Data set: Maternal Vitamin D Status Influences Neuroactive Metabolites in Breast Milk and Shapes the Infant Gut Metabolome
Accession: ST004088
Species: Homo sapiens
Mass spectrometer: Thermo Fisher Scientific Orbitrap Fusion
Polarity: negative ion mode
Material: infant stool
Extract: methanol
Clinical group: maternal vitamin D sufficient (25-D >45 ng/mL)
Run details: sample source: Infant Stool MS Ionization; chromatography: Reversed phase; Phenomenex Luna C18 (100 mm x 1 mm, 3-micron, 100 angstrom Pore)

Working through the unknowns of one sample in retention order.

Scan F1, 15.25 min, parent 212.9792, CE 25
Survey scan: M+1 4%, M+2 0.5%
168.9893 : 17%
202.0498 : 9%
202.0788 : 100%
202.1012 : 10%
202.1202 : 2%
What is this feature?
Neutral losses: CO2 to 168.9893. The ion is C4F7O2-. Some main peaks are unassigned, so the spectrum may be mixed.

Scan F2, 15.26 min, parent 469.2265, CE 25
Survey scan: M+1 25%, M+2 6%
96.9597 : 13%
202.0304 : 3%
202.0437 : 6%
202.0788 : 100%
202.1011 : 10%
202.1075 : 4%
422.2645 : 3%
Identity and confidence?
Probably not a sample metabolite as such: magnesium adduct ion, MgC18H36N3O8Na-.

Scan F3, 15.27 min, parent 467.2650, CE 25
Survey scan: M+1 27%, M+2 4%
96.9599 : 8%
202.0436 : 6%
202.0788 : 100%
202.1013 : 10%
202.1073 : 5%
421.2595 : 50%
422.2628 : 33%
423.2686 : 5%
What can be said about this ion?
Neutral losses: CH2O2 to 421.2595. Tentative composition C25H39O8-.

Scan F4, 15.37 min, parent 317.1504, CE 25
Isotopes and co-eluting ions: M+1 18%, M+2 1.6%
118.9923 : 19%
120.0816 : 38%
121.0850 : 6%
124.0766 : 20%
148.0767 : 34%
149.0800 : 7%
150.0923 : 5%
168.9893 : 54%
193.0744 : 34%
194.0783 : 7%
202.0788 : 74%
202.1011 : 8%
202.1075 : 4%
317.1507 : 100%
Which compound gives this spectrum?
No confident match or formula.

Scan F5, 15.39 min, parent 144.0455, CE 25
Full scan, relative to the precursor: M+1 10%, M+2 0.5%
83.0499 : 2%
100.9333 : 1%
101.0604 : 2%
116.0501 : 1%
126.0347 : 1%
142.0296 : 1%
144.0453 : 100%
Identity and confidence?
Neutral losses: H2O to 126.0347, CO to 116.0501. Ion C9H6NO-, likely [M-H]- of C9H7NO; structure open.

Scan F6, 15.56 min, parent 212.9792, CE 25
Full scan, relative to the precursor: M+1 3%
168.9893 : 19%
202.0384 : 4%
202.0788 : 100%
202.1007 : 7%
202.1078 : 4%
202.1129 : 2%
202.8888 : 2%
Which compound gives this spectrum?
Neutral losses: CO2 to 168.9893. The ion is C4F7O2-. Some main peaks are unassigned, so the spectrum may be mixed.

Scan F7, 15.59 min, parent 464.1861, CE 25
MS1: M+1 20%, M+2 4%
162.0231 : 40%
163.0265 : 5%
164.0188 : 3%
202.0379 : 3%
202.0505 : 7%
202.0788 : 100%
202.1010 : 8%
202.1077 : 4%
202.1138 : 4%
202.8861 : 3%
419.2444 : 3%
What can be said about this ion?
Tentative formulas, best first: C22H30N3O6S-, score 0.77. The first would be C22H31N3O6S as [M-H]-.

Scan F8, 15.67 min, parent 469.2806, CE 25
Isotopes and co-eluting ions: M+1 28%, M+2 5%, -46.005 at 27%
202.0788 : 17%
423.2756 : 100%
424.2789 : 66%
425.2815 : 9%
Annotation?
The ion is C25H41O8-.

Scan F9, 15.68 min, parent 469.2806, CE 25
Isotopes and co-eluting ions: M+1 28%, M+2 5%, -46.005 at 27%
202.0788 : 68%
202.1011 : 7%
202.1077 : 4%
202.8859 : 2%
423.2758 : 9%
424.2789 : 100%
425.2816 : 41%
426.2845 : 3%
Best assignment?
The ion is C25H41O8-.

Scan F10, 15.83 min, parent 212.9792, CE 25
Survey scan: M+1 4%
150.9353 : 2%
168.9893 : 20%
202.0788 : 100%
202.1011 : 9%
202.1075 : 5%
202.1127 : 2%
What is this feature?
Neutral losses: CO2 to 168.9893. The ion is C4F7O2-. Some main peaks are unassigned, so the spectrum may be mixed.

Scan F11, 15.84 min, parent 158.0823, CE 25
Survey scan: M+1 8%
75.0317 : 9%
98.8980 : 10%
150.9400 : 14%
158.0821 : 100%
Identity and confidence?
Tentative composition C7H12NO3-.

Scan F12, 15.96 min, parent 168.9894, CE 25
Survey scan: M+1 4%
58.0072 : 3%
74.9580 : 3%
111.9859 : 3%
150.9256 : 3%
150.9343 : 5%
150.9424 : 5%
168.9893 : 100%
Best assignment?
Reads as inorganic or metal-containing ion.

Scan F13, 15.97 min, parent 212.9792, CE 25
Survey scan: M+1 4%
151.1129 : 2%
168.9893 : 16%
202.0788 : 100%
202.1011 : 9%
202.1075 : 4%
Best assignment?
Neutral losses: CO2 to 168.9893. The ion is C4F7O2-. Some main peaks are unassigned, so the spectrum may be mixed.

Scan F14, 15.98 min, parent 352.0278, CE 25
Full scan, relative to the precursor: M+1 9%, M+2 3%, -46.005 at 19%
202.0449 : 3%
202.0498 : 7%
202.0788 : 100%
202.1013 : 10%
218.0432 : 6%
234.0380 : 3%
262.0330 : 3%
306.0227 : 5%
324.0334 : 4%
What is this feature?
Tentative formulas, best first: C18H10NO5S-, score 0.09.

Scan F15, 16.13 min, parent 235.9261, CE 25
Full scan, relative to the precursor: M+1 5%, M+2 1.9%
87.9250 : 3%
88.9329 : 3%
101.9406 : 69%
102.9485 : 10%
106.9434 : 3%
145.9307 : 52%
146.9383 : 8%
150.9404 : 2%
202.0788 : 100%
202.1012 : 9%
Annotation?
Reads as inorganic or metal-containing ion.
